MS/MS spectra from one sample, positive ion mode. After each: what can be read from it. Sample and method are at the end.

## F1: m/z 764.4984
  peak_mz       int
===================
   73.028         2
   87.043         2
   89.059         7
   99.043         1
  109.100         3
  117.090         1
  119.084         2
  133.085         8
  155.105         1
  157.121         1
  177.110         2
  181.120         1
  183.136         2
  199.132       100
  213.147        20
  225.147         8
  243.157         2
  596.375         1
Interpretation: Ion C35H74NO16+, likely [M+NH4]+ of C35H70O16; structure open. This scan alone may not settle the call. It comes off at 7.5 min.
Annotated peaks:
- 225.147 C13H21O3+
- 213.147 C12H21O3+
- 199.132 C11H19O3+
- 89.059 C4H9O2+

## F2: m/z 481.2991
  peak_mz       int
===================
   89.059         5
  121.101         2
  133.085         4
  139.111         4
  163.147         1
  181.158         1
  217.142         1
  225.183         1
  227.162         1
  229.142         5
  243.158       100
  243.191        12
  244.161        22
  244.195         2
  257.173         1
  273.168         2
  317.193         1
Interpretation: Ion formula probably C23H45O10+. It comes off at 7.6 min.
Annotated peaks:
- 243.158 C13H23O4+
- 229.142 C12H21O4+
- 89.059 C4H9O2+

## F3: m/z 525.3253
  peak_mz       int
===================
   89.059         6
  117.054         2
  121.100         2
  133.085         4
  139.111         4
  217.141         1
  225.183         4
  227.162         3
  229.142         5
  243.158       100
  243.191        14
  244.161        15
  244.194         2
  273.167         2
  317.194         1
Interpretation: Ion formula probably C25H49O11+. Another ion of the same compound would help confirm this. It comes off at 7.7 min.
Annotated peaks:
- 243.158 C13H23O4+
- 229.142 C12H21O4+
- 225.183 C14H25O2+
- 89.059 C4H9O2+

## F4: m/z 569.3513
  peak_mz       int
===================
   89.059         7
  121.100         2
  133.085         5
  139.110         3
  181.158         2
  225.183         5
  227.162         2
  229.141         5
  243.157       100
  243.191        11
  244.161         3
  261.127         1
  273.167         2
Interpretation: Ion formula probably C27H53O12+. It comes off at 7.7 min.
Possible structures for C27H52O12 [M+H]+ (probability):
- COC(=O)CCCCCCCCC(=O)OCCOCCOCCOCCOCCOCCOCCOCCO (in silico): 10%
- none of these: 90%
Annotated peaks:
- 243.157 C13H23O4+
- 229.141 C12H21O4+
- 225.183 C14H25O2+
- 89.059 C4H9O2+

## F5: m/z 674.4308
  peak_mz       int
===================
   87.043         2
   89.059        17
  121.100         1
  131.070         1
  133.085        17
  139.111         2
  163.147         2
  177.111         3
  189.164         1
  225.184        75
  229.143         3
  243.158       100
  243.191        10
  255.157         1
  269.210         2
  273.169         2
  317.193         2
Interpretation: Ion C31H64NO14+, likely [M+NH4]+ of C31H60O14; structure open. It comes off at 7.8 min.
Annotated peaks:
- 243.158 C13H23O4+
- 225.184 C14H25O2+
- 89.059 C4H9O2+

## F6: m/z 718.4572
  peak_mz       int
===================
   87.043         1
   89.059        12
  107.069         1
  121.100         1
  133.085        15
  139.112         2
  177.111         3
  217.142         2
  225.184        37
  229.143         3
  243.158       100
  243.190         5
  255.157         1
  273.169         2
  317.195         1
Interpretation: Ion C33H68NO15+, likely [M+NH4]+ of C33H64O15; structure open. It comes off at 7.8 min.
Annotated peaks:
- 243.158 C13H23O4+
- 225.184 C14H25O2+
- 89.059 C4H9O2+

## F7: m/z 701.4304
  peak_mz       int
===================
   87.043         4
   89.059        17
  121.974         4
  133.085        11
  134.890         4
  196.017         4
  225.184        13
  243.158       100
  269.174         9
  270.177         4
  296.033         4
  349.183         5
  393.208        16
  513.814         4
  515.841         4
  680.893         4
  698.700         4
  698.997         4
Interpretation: Ion formula probably C33H65O15+. Another ion of the same compound would help confirm this. It comes off at 7.8 min.
Annotated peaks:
- 349.183 C16H29O8+
- 243.158 C13H23O4+
- 225.184 C14H25O2+
- 89.059 C4H9O2+
- 87.043 C4H7O2+

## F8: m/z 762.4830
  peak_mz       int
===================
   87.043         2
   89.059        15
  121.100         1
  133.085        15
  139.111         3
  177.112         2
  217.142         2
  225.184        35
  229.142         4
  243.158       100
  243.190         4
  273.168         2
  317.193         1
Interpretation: Ion formula probably C35H72NO16+. It comes off at 7.9 min.
Annotated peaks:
- 243.158 C13H23O4+
- 225.184 C14H25O2+
- 89.059 C4H9O2+

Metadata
Source given for the study: environmental samples
Acquired on: LTQ Orbitrap Elite
Sample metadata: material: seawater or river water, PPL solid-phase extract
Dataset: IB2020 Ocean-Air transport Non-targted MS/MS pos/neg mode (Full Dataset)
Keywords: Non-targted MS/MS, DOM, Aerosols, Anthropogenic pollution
